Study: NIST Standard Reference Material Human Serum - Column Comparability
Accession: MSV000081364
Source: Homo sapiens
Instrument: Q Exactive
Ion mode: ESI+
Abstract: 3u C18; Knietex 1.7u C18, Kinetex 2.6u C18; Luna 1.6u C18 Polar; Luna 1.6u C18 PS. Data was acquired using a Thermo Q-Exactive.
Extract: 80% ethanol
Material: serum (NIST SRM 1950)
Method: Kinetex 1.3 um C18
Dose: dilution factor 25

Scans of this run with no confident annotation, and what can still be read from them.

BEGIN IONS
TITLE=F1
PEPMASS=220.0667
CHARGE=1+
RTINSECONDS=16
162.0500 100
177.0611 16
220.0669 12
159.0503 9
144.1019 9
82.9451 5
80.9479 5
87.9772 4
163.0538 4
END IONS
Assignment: Mass differences fit HNCO to 177.0611.

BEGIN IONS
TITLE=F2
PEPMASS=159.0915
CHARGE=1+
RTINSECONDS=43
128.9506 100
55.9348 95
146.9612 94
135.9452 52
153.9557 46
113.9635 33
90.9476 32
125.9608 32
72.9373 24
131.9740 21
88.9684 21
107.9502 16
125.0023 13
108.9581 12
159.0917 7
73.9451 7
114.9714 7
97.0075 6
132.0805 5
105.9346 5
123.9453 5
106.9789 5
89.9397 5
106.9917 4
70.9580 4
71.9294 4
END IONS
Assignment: Reads as inorganic or metal-containing ion. (p = 0.80)

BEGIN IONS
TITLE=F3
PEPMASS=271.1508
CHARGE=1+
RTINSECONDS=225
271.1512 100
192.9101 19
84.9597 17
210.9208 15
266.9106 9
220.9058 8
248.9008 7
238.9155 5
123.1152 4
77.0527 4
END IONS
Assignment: Reads as inorganic or metal-containing ion. (p = 0.80)

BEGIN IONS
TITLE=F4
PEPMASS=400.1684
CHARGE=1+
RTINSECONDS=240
221.1072 100 C15H13N2+ (C6H13NO3S lost)
400.1688 42 C21H26N3O3S+ (precursor)
352.2023 32 C21H26N3O2+ (OS lost)
147.0653 10
269.0731 8 C15H13N2OS+ (C6H13NO2 lost)
57.0704 8 C4H9+
129.0546 7 C6H9O3+
85.1012 7 C6H13+
101.0598 7 C5H9O2+
111.0441 6 C6H7O2+
337.7850 6
147.9203 5
END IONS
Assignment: Likely Quetiapine Sulfoxide, [O-][S+]1c2ccccc2N=C(N2CCN(CCOCCO)CC2)c2ccccc21 (C21H25N3O3S, [M+H]+). Class: Benzothiazepines. (p = 0.75).
Candidates for C21H25N3O3S [M+H]+, with the chance of each: Quetiapine Sulfoxide, [O-][S+]1c2ccccc2N=C(N2CCN(CCOCCO)CC2)c2ccccc21, p=0.75; [O-][N+]1(CCOCCO)CCN(C2=Nc3ccccc3Sc3ccccc32)CC1, p=0.03; other, p=0.22

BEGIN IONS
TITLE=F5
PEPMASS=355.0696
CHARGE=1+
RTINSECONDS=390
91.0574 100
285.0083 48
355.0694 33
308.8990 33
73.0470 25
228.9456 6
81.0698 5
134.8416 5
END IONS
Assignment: Reads as siloxane background ion. (p = 0.95)

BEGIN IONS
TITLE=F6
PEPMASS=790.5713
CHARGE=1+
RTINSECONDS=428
184.0732 100
59.0495 51 C3H7O+
185.0765 21
86.0965 21 C5H12N+
117.0907 15 C6H13O2+
146.9815 12 C2H5NaO4P+
57.0338 5 C3H5O+
57.0704 5 C4H9+
175.1321 4 C9H19O3+
607.5034 3
71.0857 3
129.9897 3
END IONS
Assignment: Best ion formula, uncertain: C44H82NNaO7P+. Class: Glycerophospholipids. (p = 0.56)

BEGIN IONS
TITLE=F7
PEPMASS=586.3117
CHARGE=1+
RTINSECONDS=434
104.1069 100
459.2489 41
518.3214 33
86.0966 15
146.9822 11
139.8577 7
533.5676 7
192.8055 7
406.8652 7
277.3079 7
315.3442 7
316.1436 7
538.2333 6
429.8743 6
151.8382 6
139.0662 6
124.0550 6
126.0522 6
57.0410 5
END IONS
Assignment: No annotation.

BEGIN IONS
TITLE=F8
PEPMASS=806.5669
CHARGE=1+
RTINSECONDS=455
146.9816 100 C2H5NaO4P+
86.0964 41 C5H12N+
184.0732 35
623.5016 28
95.0854 7 C7H11+
747.4804 6
806.5663 5 C44H82NNaO8P+ (precursor)
71.0734 5
204.0168 3
212.8874 3
151.9180 3
END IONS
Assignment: Best ion formula, uncertain: C44H82NNaO8P+. Class: Glycerophospholipids. (p = 0.60)

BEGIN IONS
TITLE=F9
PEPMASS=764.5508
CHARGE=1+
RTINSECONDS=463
184.0730 100
146.9816 60 C2H5NaO4P+
86.0965 47 C5H12N+
185.0765 36
186.0777 28
279.2675 12 C19H35O+
705.4844 9 C39H71NaO7P+ (C3H9N lost)
95.0855 7 C7H11+
81.0700 6 C6H9+
589.0870 6
419.3288 6
554.5040 5
706.9274 5
232.8640 5
211.1152 5
69.0338 5 C4H5O+
124.9998 5
338.1799 5
97.0648 5 C6H9O+
79.0546 4 C6H7+
53.9504 4
112.9453 4
63.8855 4
END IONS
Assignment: Best ion formula, uncertain: C42H80NNaO7P+. Class: Glycerophospholipids. (p = 0.85)

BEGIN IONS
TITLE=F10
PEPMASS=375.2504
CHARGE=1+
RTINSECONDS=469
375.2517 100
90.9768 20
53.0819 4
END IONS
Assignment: Composition C21H36NaO4+; not identified further. This ion alone may not settle the call.

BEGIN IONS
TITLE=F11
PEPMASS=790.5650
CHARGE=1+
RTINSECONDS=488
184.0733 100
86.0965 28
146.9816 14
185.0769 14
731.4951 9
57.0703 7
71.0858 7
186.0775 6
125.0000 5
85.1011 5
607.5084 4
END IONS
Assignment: Not annotated.

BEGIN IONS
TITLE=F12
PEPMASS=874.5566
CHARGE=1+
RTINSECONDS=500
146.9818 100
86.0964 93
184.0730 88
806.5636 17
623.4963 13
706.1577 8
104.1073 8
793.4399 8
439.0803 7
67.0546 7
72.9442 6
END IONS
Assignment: No confident match or formula.

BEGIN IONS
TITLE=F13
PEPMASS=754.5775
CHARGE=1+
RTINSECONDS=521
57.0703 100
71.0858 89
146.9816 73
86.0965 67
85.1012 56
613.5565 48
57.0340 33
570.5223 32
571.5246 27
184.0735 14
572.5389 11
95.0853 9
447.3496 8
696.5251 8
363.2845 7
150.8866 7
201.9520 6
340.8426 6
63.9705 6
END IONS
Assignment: Unknown.

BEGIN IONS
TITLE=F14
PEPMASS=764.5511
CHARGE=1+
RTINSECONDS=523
184.0732 100
146.9817 54 C2H5NaO4P+
86.0964 38 C5H12N+
185.0768 31
186.0775 21
705.4823 18 C39H71NaO7P+ (C3H9N lost)
279.2684 9 C19H35O+
95.0857 8 C7H11+
81.0700 8 C6H9+
764.5559 7 C42H80NNaO7P+ (precursor)
67.0546 6 C5H7+
69.0337 5 C4H5O+
124.9995 5
93.0697 5 C7H9+
706.4829 4
83.0856 4 C6H11+
109.1011 4 C8H13+
121.1012 4
END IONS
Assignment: Best ion formula, uncertain: C42H80NNaO7P+. (p = 0.85)

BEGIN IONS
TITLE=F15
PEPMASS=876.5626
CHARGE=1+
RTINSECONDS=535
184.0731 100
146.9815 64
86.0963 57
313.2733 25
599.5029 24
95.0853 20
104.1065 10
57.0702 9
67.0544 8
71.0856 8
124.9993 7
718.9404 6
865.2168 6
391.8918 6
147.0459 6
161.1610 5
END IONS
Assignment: No annotation.

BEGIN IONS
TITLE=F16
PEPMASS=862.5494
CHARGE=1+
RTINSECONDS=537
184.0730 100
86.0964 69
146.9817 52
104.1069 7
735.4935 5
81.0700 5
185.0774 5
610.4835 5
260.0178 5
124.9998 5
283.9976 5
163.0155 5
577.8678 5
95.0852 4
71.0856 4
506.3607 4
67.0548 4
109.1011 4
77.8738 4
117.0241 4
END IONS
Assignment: Unassigned.
